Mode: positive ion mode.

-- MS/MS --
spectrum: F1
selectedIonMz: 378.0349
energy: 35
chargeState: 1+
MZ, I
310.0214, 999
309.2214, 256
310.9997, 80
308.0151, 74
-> Likely inorganic or metal-containing ion. A better scan would help confirm this. Confidence 0.78. tR 23.5 min.

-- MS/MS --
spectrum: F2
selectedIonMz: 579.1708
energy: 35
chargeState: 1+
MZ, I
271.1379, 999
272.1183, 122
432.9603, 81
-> Tentative composition C27H31O14+. A better scan would help confirm this. tR 23.2 min.

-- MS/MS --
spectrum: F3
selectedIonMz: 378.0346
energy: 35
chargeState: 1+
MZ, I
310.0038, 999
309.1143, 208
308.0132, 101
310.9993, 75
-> Likely inorganic or metal-containing ion. A better scan would help confirm this. Confidence 0.78. tR 23.5 min.

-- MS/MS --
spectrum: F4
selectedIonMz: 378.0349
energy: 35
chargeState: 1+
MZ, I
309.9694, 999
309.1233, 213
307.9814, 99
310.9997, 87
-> Likely inorganic or metal-containing ion. Confidence 0.65. tR 23.4 min.

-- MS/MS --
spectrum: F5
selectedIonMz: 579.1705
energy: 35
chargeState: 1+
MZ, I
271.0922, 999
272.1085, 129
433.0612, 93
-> Tentative composition C27H31O14+. A better scan would help confirm this. Much of the strong signal is not assigned to this ion. tR 23.3 min.

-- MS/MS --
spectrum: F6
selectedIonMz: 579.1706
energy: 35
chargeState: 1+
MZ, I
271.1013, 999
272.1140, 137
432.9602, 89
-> Tentative composition C27H31O14+. A better scan would help confirm this. Confidence 0.88. tR 23.3 min.
Possible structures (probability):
- Rhoifolin, CC1OC(OC2C(Oc3cc(O)c4c(=O)cc(-c5ccc(O)cc5)oc4c3)OC(CO)C(O)C2O)C(O)C(O)C1O as [M+H]+ 0.21
- pelargonidin-3-O-rutinoside, CC1OC(OCC2OC(Oc3cc4c(O)cc(O)cc4[o+]c3-c3ccc(O)cc3)C(O)C(O)C2O)C(O)C(O)C1O as [M]+ 0.04
- none of these 0.75
Fragment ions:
- 271.1013 C9H19O9+

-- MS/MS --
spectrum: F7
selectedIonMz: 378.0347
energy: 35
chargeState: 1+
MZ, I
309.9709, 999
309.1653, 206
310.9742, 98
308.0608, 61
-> Likely inorganic or metal-containing ion. Confidence 0.80. tR 23.6 min.

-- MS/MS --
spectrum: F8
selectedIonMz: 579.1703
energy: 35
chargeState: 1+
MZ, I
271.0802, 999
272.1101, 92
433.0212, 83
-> Tentative composition C27H31O14+. A better scan would help confirm this. Confidence 0.88. tR 23.2 min.
Possible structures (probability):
- Rhoifolin, CC1OC(OC2C(Oc3cc(O)c4c(=O)cc(-c5ccc(O)cc5)oc4c3)OC(CO)C(O)C2O)C(O)C(O)C1O as [M+H]+ 0.21
- pelargonidin-3-O-rutinoside, CC1OC(OCC2OC(Oc3cc4c(O)cc(O)cc4[o+]c3-c3ccc(O)cc3)C(O)C(O)C2O)C(O)C(O)C1O as [M]+ 0.04
- none of these 0.75
Fragment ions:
- 271.0802 C12H15O7+

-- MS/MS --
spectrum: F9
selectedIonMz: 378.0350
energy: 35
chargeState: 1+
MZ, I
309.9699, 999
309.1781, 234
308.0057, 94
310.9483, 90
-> Likely inorganic or metal-containing ion. A better scan would help confirm this. Confidence 0.78. tR 23.6 min.

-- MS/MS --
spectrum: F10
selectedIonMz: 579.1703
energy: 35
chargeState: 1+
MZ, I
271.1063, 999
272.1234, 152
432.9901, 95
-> Tentative composition C27H31O14+. A better scan would help confirm this. Much of the strong signal is not assigned to this ion. tR 23.2 min.

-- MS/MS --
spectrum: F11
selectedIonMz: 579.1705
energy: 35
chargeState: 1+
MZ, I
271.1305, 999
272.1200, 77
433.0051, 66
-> Tentative composition C27H31O14+. A better scan would help confirm this. Confidence 0.88. tR 23.2 min.
Possible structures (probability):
- Rhoifolin, CC1OC(OC2C(Oc3cc(O)c4c(=O)cc(-c5ccc(O)cc5)oc4c3)OC(CO)C(O)C2O)C(O)C(O)C1O as [M+H]+ 0.21
- pelargonidin-3-O-rutinoside, CC1OC(OCC2OC(Oc3cc4c(O)cc(O)cc4[o+]c3-c3ccc(O)cc3)C(O)C(O)C2O)C(O)C(O)C1O as [M]+ 0.04
- none of these 0.75
Fragment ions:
- 271.1305 C17H19O3+

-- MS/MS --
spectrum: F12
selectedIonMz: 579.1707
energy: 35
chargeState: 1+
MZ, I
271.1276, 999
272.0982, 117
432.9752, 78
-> Tentative composition C27H31O14+. A better scan would help confirm this. Much of the strong signal is not assigned to this ion. tR 23.3 min.

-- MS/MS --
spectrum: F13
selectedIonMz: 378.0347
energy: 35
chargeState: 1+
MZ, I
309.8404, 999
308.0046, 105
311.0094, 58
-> Likely inorganic or metal-containing ion. A better scan would help confirm this. Confidence 0.78. tR 23.4 min.

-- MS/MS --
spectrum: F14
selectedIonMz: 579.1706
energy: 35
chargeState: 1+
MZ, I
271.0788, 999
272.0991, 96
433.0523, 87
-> Tentative composition C27H31O14+. A better scan would help confirm this. Confidence 0.88. tR 23.3 min.
Possible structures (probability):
- Rhoifolin, CC1OC(OC2C(Oc3cc(O)c4c(=O)cc(-c5ccc(O)cc5)oc4c3)OC(CO)C(O)C2O)C(O)C(O)C1O as [M+H]+ 0.21
- pelargonidin-3-O-rutinoside, CC1OC(OCC2OC(Oc3cc4c(O)cc(O)cc4[o+]c3-c3ccc(O)cc3)C(O)C(O)C2O)C(O)C(O)C1O as [M]+ 0.04
- none of these 0.75
Fragment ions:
- 271.0788 C12H15O7+

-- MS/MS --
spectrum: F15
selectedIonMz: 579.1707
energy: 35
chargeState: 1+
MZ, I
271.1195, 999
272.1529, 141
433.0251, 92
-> Tentative composition C27H31O14+. A better scan would help confirm this. Confidence 0.88. tR 23.4 min.
Possible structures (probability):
- Rhoifolin, CC1OC(OC2C(Oc3cc(O)c4c(=O)cc(-c5ccc(O)cc5)oc4c3)OC(CO)C(O)C2O)C(O)C(O)C1O as [M+H]+ 0.21
- pelargonidin-3-O-rutinoside, CC1OC(OCC2OC(Oc3cc4c(O)cc(O)cc4[o+]c3-c3ccc(O)cc3)C(O)C(O)C2O)C(O)C(O)C1O as [M]+ 0.04
- none of these 0.75
Fragment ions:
- 271.1195 C13H19O6+

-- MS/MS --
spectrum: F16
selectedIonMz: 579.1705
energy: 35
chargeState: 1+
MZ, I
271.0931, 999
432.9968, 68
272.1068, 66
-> Tentative composition C27H31O14+. A better scan would help confirm this. Much of the strong signal is not assigned to this ion. tR 23.4 min.

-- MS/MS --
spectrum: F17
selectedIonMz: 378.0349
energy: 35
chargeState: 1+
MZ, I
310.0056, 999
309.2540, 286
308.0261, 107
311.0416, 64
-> Likely inorganic or metal-containing ion. A better scan would help confirm this. Confidence 0.78. tR 23.1 min.

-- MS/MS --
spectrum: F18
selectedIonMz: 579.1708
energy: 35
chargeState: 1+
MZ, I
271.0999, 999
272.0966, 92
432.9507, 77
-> Tentative composition C27H31O14+. A better scan would help confirm this. Confidence 0.88. tR 23.2 min.
Possible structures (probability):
- Rhoifolin, CC1OC(OC2C(Oc3cc(O)c4c(=O)cc(-c5ccc(O)cc5)oc4c3)OC(CO)C(O)C2O)C(O)C(O)C1O as [M+H]+ 0.21
- pelargonidin-3-O-rutinoside, CC1OC(OCC2OC(Oc3cc4c(O)cc(O)cc4[o+]c3-c3ccc(O)cc3)C(O)C(O)C2O)C(O)C(O)C1O as [M]+ 0.04
- none of these 0.75
Fragment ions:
- 271.0999 C9H19O9+

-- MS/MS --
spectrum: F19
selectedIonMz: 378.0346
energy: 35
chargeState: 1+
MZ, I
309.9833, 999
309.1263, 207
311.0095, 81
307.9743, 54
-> Likely inorganic or metal-containing ion. A better scan would help confirm this. Confidence 0.78. tR 23.7 min.

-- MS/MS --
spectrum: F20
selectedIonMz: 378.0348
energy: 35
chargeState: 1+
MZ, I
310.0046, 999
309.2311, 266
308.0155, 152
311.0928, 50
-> Likely inorganic or metal-containing ion. A better scan would help confirm this. Confidence 0.78. tR 23.4 min.

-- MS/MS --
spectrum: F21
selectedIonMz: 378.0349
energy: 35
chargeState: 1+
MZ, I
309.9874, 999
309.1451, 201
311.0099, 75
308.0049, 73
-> Likely inorganic or metal-containing ion. A better scan would help confirm this. Confidence 0.78. tR 23.6 min.

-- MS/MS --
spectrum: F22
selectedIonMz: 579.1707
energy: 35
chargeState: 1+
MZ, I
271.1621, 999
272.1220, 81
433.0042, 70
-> Tentative composition C27H31O14+. A better scan would help confirm this. Much of the strong signal is not assigned to this ion. tR 23.3 min.

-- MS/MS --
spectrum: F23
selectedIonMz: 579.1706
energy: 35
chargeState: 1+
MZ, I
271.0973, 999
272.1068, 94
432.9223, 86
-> Tentative composition C27H31O14+. A better scan would help confirm this. Confidence 0.88. tR 23.2 min.
Possible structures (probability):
- Rhoifolin, CC1OC(OC2C(Oc3cc(O)c4c(=O)cc(-c5ccc(O)cc5)oc4c3)OC(CO)C(O)C2O)C(O)C(O)C1O as [M+H]+ 0.21
- pelargonidin-3-O-rutinoside, CC1OC(OCC2OC(Oc3cc4c(O)cc(O)cc4[o+]c3-c3ccc(O)cc3)C(O)C(O)C2O)C(O)C(O)C1O as [M]+ 0.04
- none of these 0.75
Fragment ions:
- 271.0973 C16H15O4+

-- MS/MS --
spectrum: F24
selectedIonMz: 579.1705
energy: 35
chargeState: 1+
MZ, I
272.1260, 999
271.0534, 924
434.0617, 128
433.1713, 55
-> Tentative composition C27H31O14+. A better scan would help confirm this. Confidence 0.88. tR 23.4 min.
Possible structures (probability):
- Rhoifolin, CC1OC(OC2C(Oc3cc(O)c4c(=O)cc(-c5ccc(O)cc5)oc4c3)OC(CO)C(O)C2O)C(O)C(O)C1O as [M+H]+ 0.21
- pelargonidin-3-O-rutinoside, CC1OC(OCC2OC(Oc3cc4c(O)cc(O)cc4[o+]c3-c3ccc(O)cc3)C(O)C(O)C2O)C(O)C(O)C1O as [M]+ 0.04
- none of these 0.75

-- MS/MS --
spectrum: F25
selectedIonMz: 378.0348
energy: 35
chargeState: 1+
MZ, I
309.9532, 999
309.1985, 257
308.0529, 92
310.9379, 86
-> Likely inorganic or metal-containing ion. Confidence 0.65. tR 23.2 min.

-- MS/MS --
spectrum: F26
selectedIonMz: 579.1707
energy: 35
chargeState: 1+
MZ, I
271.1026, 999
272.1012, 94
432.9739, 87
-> Tentative composition C27H31O14+. A better scan would help confirm this. Confidence 0.88. tR 23.3 min.
Possible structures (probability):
- Rhoifolin, CC1OC(OC2C(Oc3cc(O)c4c(=O)cc(-c5ccc(O)cc5)oc4c3)OC(CO)C(O)C2O)C(O)C(O)C1O as [M+H]+ 0.21
- pelargonidin-3-O-rutinoside, CC1OC(OCC2OC(Oc3cc4c(O)cc(O)cc4[o+]c3-c3ccc(O)cc3)C(O)C(O)C2O)C(O)C(O)C1O as [M]+ 0.04
- none of these 0.75
Fragment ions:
- 271.1026 C9H19O9+

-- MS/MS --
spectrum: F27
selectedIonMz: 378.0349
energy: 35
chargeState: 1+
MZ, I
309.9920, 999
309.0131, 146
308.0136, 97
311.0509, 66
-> Likely inorganic or metal-containing ion. A better scan would help confirm this. Confidence 0.78. tR 23.5 min.

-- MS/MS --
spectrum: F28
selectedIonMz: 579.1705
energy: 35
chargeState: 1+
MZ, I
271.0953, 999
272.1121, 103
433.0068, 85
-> Tentative composition C27H31O14+. A better scan would help confirm this. Confidence 0.88. tR 23.3 min.
Possible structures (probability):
- Rhoifolin, CC1OC(OC2C(Oc3cc(O)c4c(=O)cc(-c5ccc(O)cc5)oc4c3)OC(CO)C(O)C2O)C(O)C(O)C1O as [M+H]+ 0.21
- pelargonidin-3-O-rutinoside, CC1OC(OCC2OC(Oc3cc4c(O)cc(O)cc4[o+]c3-c3ccc(O)cc3)C(O)C(O)C2O)C(O)C(O)C1O as [M]+ 0.04
- none of these 0.75
Fragment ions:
- 271.0953 C16H15O4+

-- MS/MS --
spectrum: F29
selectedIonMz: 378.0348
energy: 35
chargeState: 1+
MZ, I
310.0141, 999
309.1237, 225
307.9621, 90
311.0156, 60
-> Likely inorganic or metal-containing ion. A better scan would help confirm this. Confidence 0.78. tR 23.7 min.

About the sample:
Listed for the study as a whole: Jatropha curcas, blank sample
Acquired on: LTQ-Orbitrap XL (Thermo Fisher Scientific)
Sample: isolate: KDRI2022_SE15_JC0001; tissue: fruit; dev stage: stage 1 (female flower-buds); organism: Jatropha curcas
Title: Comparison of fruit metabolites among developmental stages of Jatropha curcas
